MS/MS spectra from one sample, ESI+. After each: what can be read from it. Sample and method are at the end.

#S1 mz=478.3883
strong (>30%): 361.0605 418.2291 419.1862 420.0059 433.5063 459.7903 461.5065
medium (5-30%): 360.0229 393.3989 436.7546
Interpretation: Ion formula probably C29H52NO4+. Elutes at 77.2 min.

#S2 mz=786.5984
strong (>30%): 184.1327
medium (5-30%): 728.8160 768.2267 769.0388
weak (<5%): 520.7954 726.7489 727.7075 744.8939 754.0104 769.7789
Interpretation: Ion formula probably C44H85NO8P+. Elutes at 77.4 min.
Peak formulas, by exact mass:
- 184.1327 C10H18NO2+

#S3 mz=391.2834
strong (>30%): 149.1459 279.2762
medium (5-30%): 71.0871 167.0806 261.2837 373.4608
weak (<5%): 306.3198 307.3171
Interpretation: Ion formula probably C24H39O4+. Much of the strong signal is not assigned to this ion. Elutes at 77.5 min.

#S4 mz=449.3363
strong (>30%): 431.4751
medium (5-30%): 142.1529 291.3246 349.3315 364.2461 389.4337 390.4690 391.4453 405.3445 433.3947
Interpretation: Ion formula probably C26H45N2O4+. A better scan would help confirm this. Much of the strong signal is not assigned to this ion. Elutes at 77.5 min.

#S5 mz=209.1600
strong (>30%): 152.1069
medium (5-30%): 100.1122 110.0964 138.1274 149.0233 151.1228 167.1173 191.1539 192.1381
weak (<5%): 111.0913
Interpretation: No annotation. Elutes at 77.6 min.

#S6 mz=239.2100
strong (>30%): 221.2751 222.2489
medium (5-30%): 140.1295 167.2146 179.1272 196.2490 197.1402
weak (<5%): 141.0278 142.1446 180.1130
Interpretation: The ion is C14H27N2O+. A better scan would help confirm this. Much of the strong signal is not assigned to this ion. Elutes at 77.6 min.

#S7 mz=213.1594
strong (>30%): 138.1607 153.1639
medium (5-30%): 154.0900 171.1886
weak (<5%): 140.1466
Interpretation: Ion formula probably C11H21N2O2+. Elutes at 77.6 min.

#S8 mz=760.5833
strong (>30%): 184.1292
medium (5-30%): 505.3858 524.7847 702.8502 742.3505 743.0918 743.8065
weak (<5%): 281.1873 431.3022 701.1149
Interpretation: The ion is C42H83NO8P+. A better scan would help confirm this. Much of the strong signal is not assigned to this ion. Elutes at 77.7 min.

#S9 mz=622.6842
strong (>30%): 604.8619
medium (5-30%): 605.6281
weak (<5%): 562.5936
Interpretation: Ion formula probably C42H88NO+. A better scan would help confirm this. Elutes at 77.9 min.

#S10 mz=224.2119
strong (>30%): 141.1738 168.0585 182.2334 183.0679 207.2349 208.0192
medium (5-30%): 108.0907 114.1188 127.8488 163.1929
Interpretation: The ion is C13H26N3+. A better scan would help confirm this. Much of the strong signal is not assigned to this ion. Elutes at 78.0 min.

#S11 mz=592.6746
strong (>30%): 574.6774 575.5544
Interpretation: Ion formula probably C41H86N+. A better scan would help confirm this. Elutes at 78.0 min.

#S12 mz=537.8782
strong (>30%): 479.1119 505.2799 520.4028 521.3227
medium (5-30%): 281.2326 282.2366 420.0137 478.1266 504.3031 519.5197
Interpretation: Reads as inorganic or metal-containing ion. A better scan would help confirm this. Elutes at 78.1 min.

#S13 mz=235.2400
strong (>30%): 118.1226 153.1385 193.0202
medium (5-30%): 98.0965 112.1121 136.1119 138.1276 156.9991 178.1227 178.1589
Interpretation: Possibly a dimer of the ion at 118.1226. Elutes at 78.1 min.

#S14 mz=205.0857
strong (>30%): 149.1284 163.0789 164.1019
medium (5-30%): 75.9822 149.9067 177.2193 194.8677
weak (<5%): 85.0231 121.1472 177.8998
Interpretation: Ion formula probably C12H13O3+. A better scan would help confirm this. Much of the strong signal is not assigned to this ion. Elutes at 78.2 min.

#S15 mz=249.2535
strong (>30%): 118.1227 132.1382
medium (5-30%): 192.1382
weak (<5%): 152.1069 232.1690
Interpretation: Fragments with one fitting formula: 132.1382 C7H18NO+, 118.1227 C6H16NO+. Elutes at 78.2 min.

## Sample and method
Species: Homo sapiens
MS platform: LTQ Orbitrap Velos
This injection: treatment: mock infection; method: lipidomics LC-MS/MS positive mode, HSS T3 column, LTQ Orbitrap Velos; material: primary human airway epithelial cells; time: 24 h
Study: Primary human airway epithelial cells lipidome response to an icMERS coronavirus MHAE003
